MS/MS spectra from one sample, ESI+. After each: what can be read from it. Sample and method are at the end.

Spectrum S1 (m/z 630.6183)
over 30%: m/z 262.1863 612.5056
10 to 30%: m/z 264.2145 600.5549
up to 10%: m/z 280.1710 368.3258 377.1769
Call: The ion is C42H80NO2+. This scan alone may not settle the call. Some main peaks are unassigned, so the spectrum may be mixed. Retention 24.6 min.

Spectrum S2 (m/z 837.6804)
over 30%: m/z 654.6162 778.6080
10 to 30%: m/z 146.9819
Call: Precursor loses C3H9N to 778.6080. Likely the lipid SM 42:1;O2 (C47H95N2O6P, [M+Na]+). Retention 24.7 min.

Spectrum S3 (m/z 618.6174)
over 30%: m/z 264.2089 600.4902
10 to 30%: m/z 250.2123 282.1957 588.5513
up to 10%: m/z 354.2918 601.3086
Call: The ion is C41H80NO2+. This scan alone may not settle the call. Some main peaks are unassigned, so the spectrum may be mixed. Retention 24.8 min.

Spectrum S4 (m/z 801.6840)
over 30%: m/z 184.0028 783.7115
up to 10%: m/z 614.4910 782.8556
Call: Best ion formula, uncertain: C46H94N2O6P+. This scan alone may not settle the call. Retention 24.8 min.

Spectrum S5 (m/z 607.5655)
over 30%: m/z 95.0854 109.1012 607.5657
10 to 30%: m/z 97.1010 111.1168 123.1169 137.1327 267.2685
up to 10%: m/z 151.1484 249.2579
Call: Fragments: 109.1012 C8H13+, 97.1010 C7H13+, 95.0854 C7H11+. The ion is C39H75O4+. Likely class: Glycerolipids. Retention 24.9 min.

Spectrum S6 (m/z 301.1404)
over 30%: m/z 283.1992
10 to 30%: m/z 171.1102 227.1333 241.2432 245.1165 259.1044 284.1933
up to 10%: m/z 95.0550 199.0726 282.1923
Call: Best ion formula, uncertain: C16H22NaO4+. Some main peaks are unassigned, so the spectrum may be mixed. Retention 24.9 min.

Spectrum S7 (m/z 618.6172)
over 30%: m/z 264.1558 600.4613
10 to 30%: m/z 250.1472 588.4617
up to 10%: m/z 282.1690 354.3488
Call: The ion is C41H80NO2+. This scan alone may not settle the call. Some main peaks are unassigned, so the spectrum may be mixed. Retention 24.9 min.

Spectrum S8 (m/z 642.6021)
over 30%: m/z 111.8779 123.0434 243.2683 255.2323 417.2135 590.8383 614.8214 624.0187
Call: C39H80NO5+; most likely C39H76O5 as [M+NH4]+. No structure assigned. Retention 24.9 min.

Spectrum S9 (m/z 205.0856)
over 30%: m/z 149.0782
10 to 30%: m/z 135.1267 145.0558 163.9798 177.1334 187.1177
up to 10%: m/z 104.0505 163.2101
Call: Best ion formula, uncertain: C12H13O3+. This scan alone may not settle the call. Some main peaks are unassigned, so the spectrum may be mixed. Retention 25.0 min.

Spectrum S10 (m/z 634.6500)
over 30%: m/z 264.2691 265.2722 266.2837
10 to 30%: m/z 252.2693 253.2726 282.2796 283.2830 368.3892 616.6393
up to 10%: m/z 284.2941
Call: Precursor loses H2O to 616.6393. Best ion formula, uncertain: C42H84NO2+. Retention 25.1 min.

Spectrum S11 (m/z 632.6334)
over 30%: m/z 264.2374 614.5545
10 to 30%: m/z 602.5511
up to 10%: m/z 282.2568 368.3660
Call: The ion is C42H82NO2+. This scan alone may not settle the call. Some main peaks are unassigned, so the spectrum may be mixed. Retention 25.2 min.

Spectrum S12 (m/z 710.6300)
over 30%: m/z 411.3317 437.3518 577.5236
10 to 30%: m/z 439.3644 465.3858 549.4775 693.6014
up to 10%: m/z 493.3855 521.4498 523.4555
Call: The ion is C43H84NO6+. This scan alone may not settle the call. Retention 25.3 min.

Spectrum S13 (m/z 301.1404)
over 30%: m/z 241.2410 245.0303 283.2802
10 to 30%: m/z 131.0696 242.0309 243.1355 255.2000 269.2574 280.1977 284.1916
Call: The ion is C16H22NaO4+. Another ion of the same compound would help confirm this. Some main peaks are unassigned, so the spectrum may be mixed. Retention 25.3 min.

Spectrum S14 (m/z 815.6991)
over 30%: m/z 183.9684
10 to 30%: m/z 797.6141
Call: Best ion formula, uncertain: C47H96N2O6P+. This scan alone may not settle the call. Retention 25.3 min.

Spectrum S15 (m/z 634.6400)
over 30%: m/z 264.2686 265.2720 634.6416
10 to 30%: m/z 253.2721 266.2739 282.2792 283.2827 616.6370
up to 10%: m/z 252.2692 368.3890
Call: Best ion formula, uncertain: C42H82NO2+. The selected precursor is its M+2 isotope peak. Retention 25.3 min.

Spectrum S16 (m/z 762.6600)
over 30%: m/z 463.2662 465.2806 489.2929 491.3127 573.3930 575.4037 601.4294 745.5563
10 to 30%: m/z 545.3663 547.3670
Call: The ion is C47H88NO6+. This scan alone may not settle the call. Some main peaks are unassigned, so the spectrum may be mixed. Retention 25.3 min.

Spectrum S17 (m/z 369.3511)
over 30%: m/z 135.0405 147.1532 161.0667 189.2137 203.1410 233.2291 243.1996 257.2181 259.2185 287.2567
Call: Best ion formula, uncertain: C27H45+. This scan alone may not settle the call. Some main peaks are unassigned, so the spectrum may be mixed. Retention 25.4 min.

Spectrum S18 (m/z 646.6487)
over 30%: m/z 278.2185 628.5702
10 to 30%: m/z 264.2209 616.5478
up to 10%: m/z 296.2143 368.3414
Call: The ion is C43H84NO2+. This scan alone may not settle the call. Some main peaks are unassigned, so the spectrum may be mixed. Retention 25.4 min.

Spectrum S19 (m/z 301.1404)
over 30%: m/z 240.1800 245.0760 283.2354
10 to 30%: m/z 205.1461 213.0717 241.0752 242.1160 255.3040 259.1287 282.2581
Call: Best ion formula, uncertain: C16H22NaO4+. Some main peaks are unassigned, so the spectrum may be mixed. Retention 25.5 min.

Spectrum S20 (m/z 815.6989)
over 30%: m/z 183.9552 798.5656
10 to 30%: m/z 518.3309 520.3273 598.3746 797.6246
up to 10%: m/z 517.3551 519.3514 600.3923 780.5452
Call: Best ion formula, uncertain: C47H96N2O6P+. Retention 25.5 min.

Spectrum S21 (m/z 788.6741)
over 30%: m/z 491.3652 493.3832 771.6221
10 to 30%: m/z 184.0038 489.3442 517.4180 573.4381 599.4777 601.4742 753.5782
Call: Best ion formula, uncertain: C49H90NO6+. Some main peaks are unassigned, so the spectrum may be mixed. Retention 25.5 min.

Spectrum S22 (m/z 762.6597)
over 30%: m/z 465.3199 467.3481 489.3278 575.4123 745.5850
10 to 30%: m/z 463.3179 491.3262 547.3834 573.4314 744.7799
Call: Best ion formula, uncertain: C47H88NO6+. This scan alone may not settle the call. Some main peaks are unassigned, so the spectrum may be mixed. Retention 25.5 min.

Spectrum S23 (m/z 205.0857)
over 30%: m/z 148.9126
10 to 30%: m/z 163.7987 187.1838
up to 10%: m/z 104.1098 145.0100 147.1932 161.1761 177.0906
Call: Best ion formula, uncertain: C12H13O3+. This scan alone may not settle the call. Some main peaks are unassigned, so the spectrum may be mixed. Retention 25.5 min.

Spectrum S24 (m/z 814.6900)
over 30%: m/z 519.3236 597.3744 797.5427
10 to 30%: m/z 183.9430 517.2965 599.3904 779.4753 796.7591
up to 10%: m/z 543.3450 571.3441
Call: Best ion formula, uncertain: C51H92NO6+. This scan alone may not settle the call. Some main peaks are unassigned, so the spectrum may be mixed. Retention 25.6 min.

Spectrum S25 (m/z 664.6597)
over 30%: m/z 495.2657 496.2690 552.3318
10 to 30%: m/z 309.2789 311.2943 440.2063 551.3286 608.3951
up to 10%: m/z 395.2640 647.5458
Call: Assigned ions: 311.2943 C20H39O2+, 309.2789 C20H37O2+. Best ion formula, uncertain: C43H86NO3+. Some main peaks are unassigned, so the spectrum may be mixed. Retention 25.6 min.

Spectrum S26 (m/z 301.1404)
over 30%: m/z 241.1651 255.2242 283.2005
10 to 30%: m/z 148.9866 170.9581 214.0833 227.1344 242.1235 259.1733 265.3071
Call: Best ion formula, uncertain: C16H22NaO4+. Some main peaks are unassigned, so the spectrum may be mixed. Retention 25.6 min.

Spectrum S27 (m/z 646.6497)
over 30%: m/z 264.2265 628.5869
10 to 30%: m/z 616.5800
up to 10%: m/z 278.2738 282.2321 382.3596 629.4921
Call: Best ion formula, uncertain: C43H84NO2+. This scan alone may not settle the call. Some main peaks are unassigned, so the spectrum may be mixed. Retention 25.7 min.

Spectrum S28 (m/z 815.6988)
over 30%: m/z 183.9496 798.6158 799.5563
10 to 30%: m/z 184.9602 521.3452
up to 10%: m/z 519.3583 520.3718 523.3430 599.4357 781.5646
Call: Best ion formula, uncertain: C47H96N2O6P+. Some main peaks are unassigned, so the spectrum may be mixed. Retention 25.7 min.

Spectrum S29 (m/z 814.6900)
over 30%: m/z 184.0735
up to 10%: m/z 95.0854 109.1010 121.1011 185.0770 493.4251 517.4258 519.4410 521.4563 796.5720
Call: Small ions: 121.1011 C9H13+, 95.0854 C7H11+. Retention 25.7 min.

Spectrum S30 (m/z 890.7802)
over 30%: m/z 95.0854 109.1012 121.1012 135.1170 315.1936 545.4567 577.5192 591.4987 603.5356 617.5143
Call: Fragment formulas: 617.5143 C39H69O5+, 591.4987 C37H67O5+, 577.5192 C37H69O4+, 95.0854 C7H11+. Best ion formula, uncertain: C55H104NO7+. Retention 25.7 min.

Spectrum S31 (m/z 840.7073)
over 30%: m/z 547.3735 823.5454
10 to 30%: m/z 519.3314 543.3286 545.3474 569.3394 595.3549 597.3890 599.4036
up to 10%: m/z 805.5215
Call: Best ion formula, uncertain: C53H94NO6+. Some main peaks are unassigned, so the spectrum may be mixed. Retention 25.8 min.

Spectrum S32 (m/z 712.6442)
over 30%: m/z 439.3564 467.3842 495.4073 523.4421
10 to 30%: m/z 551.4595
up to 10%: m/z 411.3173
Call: Best ion formula, uncertain: C43H86NO6+. Some main peaks are unassigned, so the spectrum may be mixed. Retention 25.8 min.

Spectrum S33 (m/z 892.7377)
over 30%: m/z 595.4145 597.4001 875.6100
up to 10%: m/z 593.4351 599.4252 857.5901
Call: Best ion formula, uncertain: C57H98NO6+. Some main peaks are unassigned, so the spectrum may be mixed. Retention 25.8 min.

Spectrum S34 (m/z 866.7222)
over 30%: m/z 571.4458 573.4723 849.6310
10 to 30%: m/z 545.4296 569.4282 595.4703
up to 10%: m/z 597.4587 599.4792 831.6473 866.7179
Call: The ion is C55H96NO6+. This scan alone may not settle the call. Some main peaks are unassigned, so the spectrum may be mixed. Retention 25.9 min.

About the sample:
MS platform: LTQ Velos ETD
Run type: pooled QC
Method: LC-MS/MS lipidomics, positive mode
Data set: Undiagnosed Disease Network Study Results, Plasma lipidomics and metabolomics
